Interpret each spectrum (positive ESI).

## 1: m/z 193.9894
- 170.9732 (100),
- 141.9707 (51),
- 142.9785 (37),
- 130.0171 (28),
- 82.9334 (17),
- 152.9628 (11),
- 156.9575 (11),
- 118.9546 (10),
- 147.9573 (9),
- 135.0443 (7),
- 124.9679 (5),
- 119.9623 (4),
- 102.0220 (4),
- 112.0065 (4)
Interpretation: Likely inorganic or metal-containing ion. Estimated probability 0.80.

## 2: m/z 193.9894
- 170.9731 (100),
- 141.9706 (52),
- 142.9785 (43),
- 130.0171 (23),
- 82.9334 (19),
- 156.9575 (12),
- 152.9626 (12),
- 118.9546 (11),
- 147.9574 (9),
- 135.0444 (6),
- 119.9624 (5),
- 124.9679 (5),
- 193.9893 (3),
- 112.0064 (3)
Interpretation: Likely inorganic or metal-containing ion. Estimated probability 0.80.

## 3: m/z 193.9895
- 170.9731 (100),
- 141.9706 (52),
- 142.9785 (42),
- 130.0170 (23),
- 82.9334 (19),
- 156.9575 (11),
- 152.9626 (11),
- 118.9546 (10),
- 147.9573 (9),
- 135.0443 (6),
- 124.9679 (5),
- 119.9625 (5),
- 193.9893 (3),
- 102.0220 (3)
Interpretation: Likely inorganic or metal-containing ion. Estimated probability 0.80.

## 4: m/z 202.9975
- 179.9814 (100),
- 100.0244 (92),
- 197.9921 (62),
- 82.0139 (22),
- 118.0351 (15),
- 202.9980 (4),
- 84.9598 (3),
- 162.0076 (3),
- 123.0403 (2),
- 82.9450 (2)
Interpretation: Likely magnesium adduct ion: MgC4H7N2O4S+. Estimated probability 0.50.

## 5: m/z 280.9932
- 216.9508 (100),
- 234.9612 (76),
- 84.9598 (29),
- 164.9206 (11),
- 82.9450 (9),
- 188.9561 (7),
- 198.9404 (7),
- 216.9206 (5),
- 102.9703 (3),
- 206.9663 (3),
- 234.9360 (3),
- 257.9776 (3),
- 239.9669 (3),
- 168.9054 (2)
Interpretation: Likely inorganic or metal-containing ion. Estimated probability 0.80.

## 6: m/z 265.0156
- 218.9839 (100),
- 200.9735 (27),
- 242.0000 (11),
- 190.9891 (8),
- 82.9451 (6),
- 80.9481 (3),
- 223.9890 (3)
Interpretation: Likely metal adduct ion. Estimated probability 0.66.

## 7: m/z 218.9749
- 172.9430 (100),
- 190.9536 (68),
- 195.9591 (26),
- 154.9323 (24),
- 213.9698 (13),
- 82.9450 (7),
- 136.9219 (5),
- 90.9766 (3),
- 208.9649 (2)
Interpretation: Likely inorganic or metal-containing ion. Estimated probability 0.80.

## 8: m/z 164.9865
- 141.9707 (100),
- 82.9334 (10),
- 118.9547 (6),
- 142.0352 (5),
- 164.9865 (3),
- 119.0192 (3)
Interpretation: Likely inorganic or metal-containing ion. Estimated probability 0.80.

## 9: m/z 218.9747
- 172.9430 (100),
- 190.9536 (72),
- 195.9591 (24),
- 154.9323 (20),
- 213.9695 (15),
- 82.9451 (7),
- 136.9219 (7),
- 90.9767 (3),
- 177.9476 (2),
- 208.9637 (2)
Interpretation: Likely inorganic or metal-containing ion. Estimated probability 0.80.

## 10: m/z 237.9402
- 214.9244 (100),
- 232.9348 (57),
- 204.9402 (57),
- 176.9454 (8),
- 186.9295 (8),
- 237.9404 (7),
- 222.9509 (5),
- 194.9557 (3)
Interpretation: Likely inorganic or metal-containing ion. Estimated probability 0.80.

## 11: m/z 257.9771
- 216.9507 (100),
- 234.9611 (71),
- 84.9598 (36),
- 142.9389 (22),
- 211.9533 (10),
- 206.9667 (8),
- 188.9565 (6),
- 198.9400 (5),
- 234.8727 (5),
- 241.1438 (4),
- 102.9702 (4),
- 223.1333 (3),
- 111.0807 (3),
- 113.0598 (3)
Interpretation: Likely inorganic or metal-containing ion. Estimated probability 0.80.

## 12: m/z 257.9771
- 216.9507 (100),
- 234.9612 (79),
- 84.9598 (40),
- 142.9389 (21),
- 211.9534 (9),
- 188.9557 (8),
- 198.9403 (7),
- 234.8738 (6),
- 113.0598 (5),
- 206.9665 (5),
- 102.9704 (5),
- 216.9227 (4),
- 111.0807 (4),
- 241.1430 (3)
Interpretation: Likely inorganic or metal-containing ion. Estimated probability 0.80.

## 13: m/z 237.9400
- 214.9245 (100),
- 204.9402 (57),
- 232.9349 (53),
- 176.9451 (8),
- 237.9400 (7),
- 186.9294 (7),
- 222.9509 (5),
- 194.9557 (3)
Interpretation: Likely inorganic or metal-containing ion. Estimated probability 0.80.

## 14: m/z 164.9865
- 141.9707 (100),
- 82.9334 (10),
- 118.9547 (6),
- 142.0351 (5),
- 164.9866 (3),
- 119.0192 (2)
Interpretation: Likely inorganic or metal-containing ion. Estimated probability 0.80.

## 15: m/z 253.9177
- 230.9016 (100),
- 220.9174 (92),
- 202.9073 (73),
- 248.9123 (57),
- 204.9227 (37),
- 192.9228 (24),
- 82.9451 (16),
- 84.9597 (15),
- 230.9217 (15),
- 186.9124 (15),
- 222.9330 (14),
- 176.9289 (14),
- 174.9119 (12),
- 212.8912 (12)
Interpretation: Likely inorganic or metal-containing ion. Estimated probability 0.80.

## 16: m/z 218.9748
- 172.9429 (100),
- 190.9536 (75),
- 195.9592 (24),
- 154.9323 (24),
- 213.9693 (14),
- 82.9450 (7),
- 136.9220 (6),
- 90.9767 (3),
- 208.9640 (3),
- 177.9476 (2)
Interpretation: Likely inorganic or metal-containing ion. Estimated probability 0.80.

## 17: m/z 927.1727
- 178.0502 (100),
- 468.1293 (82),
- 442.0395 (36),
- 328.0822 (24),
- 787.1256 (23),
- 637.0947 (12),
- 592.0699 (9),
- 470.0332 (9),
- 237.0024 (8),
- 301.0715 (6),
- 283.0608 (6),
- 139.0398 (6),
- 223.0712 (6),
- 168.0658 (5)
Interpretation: Small ions: 168.0658 C8H10NO3+, 139.0398 C7H7O3+.

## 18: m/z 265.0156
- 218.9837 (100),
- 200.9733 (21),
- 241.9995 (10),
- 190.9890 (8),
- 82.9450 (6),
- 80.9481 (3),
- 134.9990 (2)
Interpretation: Likely metal adduct ion. Estimated probability 0.66.

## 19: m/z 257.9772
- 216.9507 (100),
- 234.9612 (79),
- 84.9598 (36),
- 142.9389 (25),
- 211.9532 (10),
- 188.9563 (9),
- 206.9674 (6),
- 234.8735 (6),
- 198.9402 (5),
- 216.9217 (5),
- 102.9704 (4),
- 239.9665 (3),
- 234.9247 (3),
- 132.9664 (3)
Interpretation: Likely inorganic or metal-containing ion. Estimated probability 0.80.

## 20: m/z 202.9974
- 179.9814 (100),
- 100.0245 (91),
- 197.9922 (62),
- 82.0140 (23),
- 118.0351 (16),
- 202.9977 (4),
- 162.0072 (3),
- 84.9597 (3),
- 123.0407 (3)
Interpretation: Likely magnesium adduct ion: MgC4H7N2O4S+. Estimated probability 0.50.

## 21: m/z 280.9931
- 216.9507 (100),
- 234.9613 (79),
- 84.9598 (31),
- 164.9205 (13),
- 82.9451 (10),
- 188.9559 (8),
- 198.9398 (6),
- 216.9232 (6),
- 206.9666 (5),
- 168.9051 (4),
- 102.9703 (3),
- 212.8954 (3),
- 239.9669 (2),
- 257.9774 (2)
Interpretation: Likely inorganic or metal-containing ion. Estimated probability 0.80.

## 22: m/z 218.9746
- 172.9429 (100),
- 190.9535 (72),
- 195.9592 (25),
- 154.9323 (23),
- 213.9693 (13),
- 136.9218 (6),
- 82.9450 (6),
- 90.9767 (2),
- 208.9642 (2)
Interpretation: Likely inorganic or metal-containing ion. Estimated probability 0.80.

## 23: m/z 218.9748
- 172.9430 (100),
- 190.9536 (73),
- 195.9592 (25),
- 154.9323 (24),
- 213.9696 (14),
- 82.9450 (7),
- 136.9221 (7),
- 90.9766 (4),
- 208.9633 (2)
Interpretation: Likely inorganic or metal-containing ion. Estimated probability 0.80.

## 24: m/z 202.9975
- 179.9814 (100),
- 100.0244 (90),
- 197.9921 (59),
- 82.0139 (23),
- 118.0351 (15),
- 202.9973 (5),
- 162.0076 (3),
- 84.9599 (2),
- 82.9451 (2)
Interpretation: Likely magnesium adduct ion: MgC4H7N2O4S+. Estimated probability 0.50.

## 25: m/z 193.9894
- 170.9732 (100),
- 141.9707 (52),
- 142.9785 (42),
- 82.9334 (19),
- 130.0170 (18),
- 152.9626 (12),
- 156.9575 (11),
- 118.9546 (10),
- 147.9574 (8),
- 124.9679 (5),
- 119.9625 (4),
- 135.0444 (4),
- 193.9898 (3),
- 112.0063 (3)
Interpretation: Likely inorganic or metal-containing ion. Estimated probability 0.80.

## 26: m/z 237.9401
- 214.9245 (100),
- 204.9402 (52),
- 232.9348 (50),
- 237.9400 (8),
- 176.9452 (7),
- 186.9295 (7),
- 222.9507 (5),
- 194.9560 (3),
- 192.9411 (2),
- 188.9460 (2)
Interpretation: Likely inorganic or metal-containing ion. Estimated probability 0.80.

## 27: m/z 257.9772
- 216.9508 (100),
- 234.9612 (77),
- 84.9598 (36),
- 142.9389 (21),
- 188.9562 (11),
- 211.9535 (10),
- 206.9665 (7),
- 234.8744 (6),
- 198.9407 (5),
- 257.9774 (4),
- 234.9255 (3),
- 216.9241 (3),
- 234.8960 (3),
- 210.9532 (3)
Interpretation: Likely inorganic or metal-containing ion. Estimated probability 0.80.

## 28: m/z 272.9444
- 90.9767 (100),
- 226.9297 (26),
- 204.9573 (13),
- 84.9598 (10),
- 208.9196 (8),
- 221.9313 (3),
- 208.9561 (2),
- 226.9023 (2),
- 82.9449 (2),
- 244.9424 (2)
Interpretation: Likely inorganic or metal-containing ion. Estimated probability 0.80.

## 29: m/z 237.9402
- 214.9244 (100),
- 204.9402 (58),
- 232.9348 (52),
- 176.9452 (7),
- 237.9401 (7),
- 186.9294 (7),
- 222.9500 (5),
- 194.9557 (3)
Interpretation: Likely inorganic or metal-containing ion. Estimated probability 0.80.

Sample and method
Mass spectrometer: Q Exactive
Preparation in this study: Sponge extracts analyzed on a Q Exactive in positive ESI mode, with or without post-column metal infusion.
Sample metadata: material: sponge extract; method: positive mode, V/Ca/Mg infusion
Study: 06102022 QE pos-mode
Keywords: sponge, metal, halogen
